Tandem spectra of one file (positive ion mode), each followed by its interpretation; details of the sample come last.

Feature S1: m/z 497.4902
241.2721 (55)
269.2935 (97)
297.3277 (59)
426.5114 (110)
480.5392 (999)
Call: Best ion formula, uncertain: C32H65O3+. A better scan would help confirm this. Retention time: 63.9 min.

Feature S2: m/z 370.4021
282.3266 (999)
283.2812 (813)
284.2576 (52)
300.3251 (617) "C19H42NO+"
352.3754 (63)
Call: Best ion formula, uncertain: C24H52NO+. Retention time: 64.0 min.

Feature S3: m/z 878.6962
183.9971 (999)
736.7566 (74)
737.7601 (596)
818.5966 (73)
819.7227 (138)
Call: Best ion formula, uncertain: C52H97NO7P+. This ion alone may not settle the call. Some main peaks are unassigned, so the spectrum may be mixed. Retention time: 64.0 min.

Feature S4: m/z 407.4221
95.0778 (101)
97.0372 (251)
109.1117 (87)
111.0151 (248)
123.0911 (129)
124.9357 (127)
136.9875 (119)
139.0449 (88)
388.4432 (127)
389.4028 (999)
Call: Ion formula C28H55O+; adduct and structure open. A better scan would help confirm this. Some main peaks are unassigned, so the spectrum may be mixed. Retention time: 64.0 min.

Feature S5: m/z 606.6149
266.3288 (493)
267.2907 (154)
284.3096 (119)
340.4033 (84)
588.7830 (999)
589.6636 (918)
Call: Ion formula C40H80NO2+; adduct and structure open. A better scan would help confirm this. Some main peaks are unassigned, so the spectrum may be mixed. Retention time: 64.2 min.

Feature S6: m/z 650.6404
266.2841 (154) "C18H36N+"
268.2998 (227) "C18H38N+"
284.2945 (334) "C18H38NO+"
302.3052 (73) "C18H40NO2+"
614.6229 (66) "C42H80NO+"
632.6330 (999) "C42H82NO2+"
633.6391 (52)
Call: Tentatively the lipid Cer 42:1;O2 (C42H83NO3, [M+H]+). Retention time: 64.5 min.

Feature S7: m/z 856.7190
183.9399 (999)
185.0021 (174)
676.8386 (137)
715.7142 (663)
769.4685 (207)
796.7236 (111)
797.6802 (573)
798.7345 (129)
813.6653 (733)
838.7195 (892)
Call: Best ion formula, uncertain: C50H98NO9+. A better scan would help confirm this. Retention time: 64.5 min.

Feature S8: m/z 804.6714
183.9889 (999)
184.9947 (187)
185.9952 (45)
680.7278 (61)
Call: Best ion formula, uncertain: C46H93NO7P+. The selected precursor is its M+2 isotope peak. Retention time: 64.5 min.

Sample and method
Organism: Homo sapiens
Instrument: LTQ Orbitrap Velos
Time: 12 hours
Treatment: mock infection
Material: Calu-3 2B4 cells
Method: lipidomics, positive mode
Data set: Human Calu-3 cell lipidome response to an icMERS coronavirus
